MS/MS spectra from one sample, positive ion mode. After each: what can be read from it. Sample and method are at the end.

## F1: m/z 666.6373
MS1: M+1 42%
- tall (>20%): 311.294 [C20H39O2+]	666.639 [precursor]
- medium (5-20%): 124.110	143.167	169.041	312.297	397.825	629.125
- short (<5%): 294.146	472.456
Assignment: Best ion formula, uncertain: C42H84NO4+. A better scan would help confirm this. (p = 0.87). Retention time: 18.1 min. Collision energy 25.
Possible structures for C42H84NO4 [M]+ (probability): dimethylbis[2-(octadecanoyloxy)ethyl]azanium, CCCCCCCCCCCCCCCCCC(=O)OCC[N+](C)(C)CCOC(=O)CCCCCCCCCCCCCCCCC, p=0.23 | none of these, p=0.77

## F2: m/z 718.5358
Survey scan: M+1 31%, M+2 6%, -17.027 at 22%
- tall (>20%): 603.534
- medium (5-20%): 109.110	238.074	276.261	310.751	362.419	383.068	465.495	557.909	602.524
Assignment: Best ion formula, uncertain: C39H77NO8P+. Retention time: 18.8 min. Collision energy 25.

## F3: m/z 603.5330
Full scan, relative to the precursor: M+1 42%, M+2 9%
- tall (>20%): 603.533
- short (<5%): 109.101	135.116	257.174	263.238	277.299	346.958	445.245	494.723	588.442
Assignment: Best ion formula, uncertain: C39H71O4+. Retention time: 18.9 min. Collision energy 25.

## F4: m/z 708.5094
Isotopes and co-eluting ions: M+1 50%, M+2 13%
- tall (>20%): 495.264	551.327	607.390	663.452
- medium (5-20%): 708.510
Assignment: Tentative formulas, best first: C44H71NO4P+ (score 0.10, explains 93%). Retention time: 19.7 min. Collision energy 25.

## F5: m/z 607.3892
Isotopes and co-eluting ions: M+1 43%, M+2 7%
- tall (>20%): 439.203	495.265 [C30H40O4P+]	551.327 [C34H48O4P+]	607.389 [precursor]
- medium (5-20%): 383.140	605.549
Assignment: Ion C38H56O4P+, likely [M+H]+ of C38H55O4P; structure open. (p = 0.86). Retention time: 19.7 min. Collision energy 25.
Possible structures for C38H55O4P [M+H]+ (probability): CC(C)(C)c1ccc(OP(=O)(Oc2ccc(C(C)(C)C)cc2C(C)(C)C)Oc2ccc(C(C)(C)C)cc2C(C)(C)C)cc1 (in silico), p=0.16 | (2-tert-butylphenyl) bis(2,4-ditert-butylphenyl) phosphate, CC(C)(C)c1ccc(OP(=O)(Oc2ccccc2C(C)(C)C)Oc2ccc(C(C)(C)C)cc2C(C)(C)C)c(C(C)(C)C)c1, p=0.04 | none of these, p=0.80

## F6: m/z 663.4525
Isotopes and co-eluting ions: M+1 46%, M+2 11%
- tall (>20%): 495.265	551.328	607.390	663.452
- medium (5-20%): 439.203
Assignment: Ion formula C42H64O4P+; adduct and structure open. Retention time: 19.8 min. Collision energy 25.

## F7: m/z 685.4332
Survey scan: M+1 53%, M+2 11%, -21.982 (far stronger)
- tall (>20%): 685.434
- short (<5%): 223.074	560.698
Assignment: Best ion formula, uncertain: C42H63NaO4P+. Another ion of the same compound would help confirm this. Retention time: 19.8 min. Collision energy 25.

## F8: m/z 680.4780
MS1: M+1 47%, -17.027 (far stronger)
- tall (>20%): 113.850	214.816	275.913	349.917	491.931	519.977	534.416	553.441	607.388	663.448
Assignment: Best ion formula, uncertain: C42H67NO4P+. A better scan would help confirm this. Much of the strong signal is not assigned to this ion. Retention time: 19.9 min. Collision energy 25.

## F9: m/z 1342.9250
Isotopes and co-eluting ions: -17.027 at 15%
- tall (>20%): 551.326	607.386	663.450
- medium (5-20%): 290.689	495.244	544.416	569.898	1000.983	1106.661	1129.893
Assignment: Best ion formula, uncertain: C84H130NO8P2+. Another ion of the same compound would help confirm this. Much of the strong signal is not assigned to this ion. Retention time: 19.9 min. Collision energy 25.

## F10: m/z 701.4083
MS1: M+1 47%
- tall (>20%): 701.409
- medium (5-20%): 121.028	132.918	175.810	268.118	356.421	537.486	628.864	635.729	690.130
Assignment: Best ion formula, uncertain: C42H63KO4P+. Another ion of the same compound would help confirm this. Retention time: 19.9 min. Collision energy 25.

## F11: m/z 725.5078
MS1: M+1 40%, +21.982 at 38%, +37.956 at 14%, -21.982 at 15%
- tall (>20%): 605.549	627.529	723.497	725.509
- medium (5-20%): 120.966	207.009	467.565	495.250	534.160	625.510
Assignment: Lipid PA 36:1 (C39H75O8P, [M+Na]+); chains and positions are not fixed. Retention time: 20.0 min. Collision energy 25.

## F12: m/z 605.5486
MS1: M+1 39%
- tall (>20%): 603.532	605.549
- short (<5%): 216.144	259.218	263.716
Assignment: Best ion formula, uncertain: C39H73O4+. Retention time: 20.1 min. Collision energy 25.

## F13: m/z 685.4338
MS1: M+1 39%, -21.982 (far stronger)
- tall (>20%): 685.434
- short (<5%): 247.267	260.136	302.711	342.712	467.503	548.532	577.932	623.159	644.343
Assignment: Ion formula C42H63NaO4P+; adduct and structure open. Another ion of the same compound would help confirm this. Retention time: 20.3 min. Collision energy 25.

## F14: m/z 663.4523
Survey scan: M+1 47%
- tall (>20%): 551.327 [C34H48O4P+]	607.390 [C38H56O4P+]	663.452 [precursor]
- medium (5-20%): 495.264 [C30H40O4P+]
Assignment: [M+H]+ of C42H63O4P, probably Tris(2,4-di-tert-butylphenyl)phosphate, CC(C)(C)c1ccc(OP(=O)(Oc2ccc(C(C)(C)C)cc2C(C)(C)C)Oc2ccc(C(C)(C)C)cc2C(C)(C)C)c(C(C)(C)C)c1. Likely class: Organic phosphoric acids and derivatives. (p = 0.78). Retention time: 20.4 min. Collision energy 25.
Possible structures for C42H63O4P [M+H]+ (probability): Tris(2,4-di-tert-butylphenyl)phosphate, CC(C)(C)c1ccc(OP(=O)(Oc2ccc(C(C)(C)C)cc2C(C)(C)C)Oc2ccc(C(C)(C)C)cc2C(C)(C)C)c(C(C)(C)C)c1, p=0.78 | none of these, p=0.22

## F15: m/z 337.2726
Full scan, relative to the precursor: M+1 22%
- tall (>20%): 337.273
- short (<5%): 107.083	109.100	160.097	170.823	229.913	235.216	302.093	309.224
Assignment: Ion formula C21H37O3+; adduct and structure open. A better scan would help confirm this. Retention time: 20.6 min. Collision energy 25.

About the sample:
Species: Hevea brasiliensis
Instrument: Thermo LTQ XL
Strain: RRIM 600
Method: positive mode, reversed phase C18
Material: latex
This injection: species: H. brasiliensis RRIM 600; chromatography: Reversed phase; CERI L-column3 C18 Metal-Free column (100 x 2mm, 2µm); sample source: Latex
Dataset: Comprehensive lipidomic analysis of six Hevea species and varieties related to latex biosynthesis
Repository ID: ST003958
